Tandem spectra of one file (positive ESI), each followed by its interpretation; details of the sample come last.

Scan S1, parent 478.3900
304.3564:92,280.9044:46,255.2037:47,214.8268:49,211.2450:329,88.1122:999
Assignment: Tentative composition C29H52NO4+. Likely class: Steroids and steroid derivatives. Confidence 0.82. Retention 860 s.
Assigned peaks: 88.1122 C5H14N+

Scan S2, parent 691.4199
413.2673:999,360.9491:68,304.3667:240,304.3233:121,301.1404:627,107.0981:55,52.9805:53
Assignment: Tentative composition C40H60NaO8+. Confidence 0.73. Retention 608 s.
Assigned peaks: 301.1404 C16H22NaO4+

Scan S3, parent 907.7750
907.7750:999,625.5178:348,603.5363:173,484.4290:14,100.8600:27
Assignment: Likely formula C59H102O6 ([M+H]+, ion C59H103O6+). Likely class: Glycerolipids. Confidence 0.81. Retention 509 s.
Assigned peaks: 907.7750 C59H103O6+ (precursor); 625.5178 C41H69O4+; 603.5363 C39H71O4+

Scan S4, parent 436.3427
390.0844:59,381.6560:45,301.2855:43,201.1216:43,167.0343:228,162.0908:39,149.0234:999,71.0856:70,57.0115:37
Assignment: Likely formula C26H42O4 ([M+NH4]+, ion C26H46NO4+). Likely class: Benzene and substituted derivatives. Confidence 0.92. Retention 847 s.
Candidates for C26H42O4 [M+NH4]+, with the chance of each: Dinonyl phthalate, CCCCCCCCCOC(=O)c1ccccc1C(=O)OCCCCCCCCC: 11%; Octyl decyl phthalate, CCCCCCCCCCOC(=O)c1ccccc1C(=O)OCCCCCCCC: 5%; 1-O-heptyl 2-O-undecyl benzene-1,2-dicarboxylate, CCCCCCCCCCCOC(=O)c1ccccc1C(=O)OCCCCCCC: 4%; bis(2-ethylheptyl) benzene-1,2-dicarboxylate, CCCCCC(CC)COC(=O)c1ccccc1C(=O)OCC(CC)CCCCC: 3%; other: 77%
Assigned peaks: 167.0343 C8H7O4+; 149.0234 C8H5O3+; 71.0856 C5H11+

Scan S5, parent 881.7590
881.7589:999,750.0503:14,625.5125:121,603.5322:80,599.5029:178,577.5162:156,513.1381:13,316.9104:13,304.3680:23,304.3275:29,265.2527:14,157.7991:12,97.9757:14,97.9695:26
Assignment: Likely formula C55H102O6 ([M+Na]+, ion C55H102NaO6+). Likely class: Glycerolipids. A better scan would help confirm this. Confidence 0.91. Retention 510 s.
Assigned peaks: 881.7589 C55H102NaO6+ (precursor); 577.5162 C35H70NaO4+; 265.2527 C18H33O+

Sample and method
Species: Komagataella phaffii
Mass spectrometer: Q Exactive HF
Preparation in this study: Yeast lipid extract; 2D LC with HILIC (BEH Amide) void volume passed to RP (HSS T3) column; Q Exactive HF, data-dependent MS/MS, positive mode.
Study design: Lipidomics of the yeast Komagataella phaffii was used as a benchmark material to validate lipid class quantification. Six replicate data-dependent runs were acquired with two-dimensional HILIC and reverse-phase LC-MS/MS in positive ion mode. There are no experimental groups to compare.
Material: yeast cells lipid extract
Method: 2D HILIC-RP LC-MS/MS, positive mode, Q Exactive HF, data-dependent
Study: Komagataella phaffii lipids 2D RP HILIC
Tags: yeast, RP, HILIC, lipids
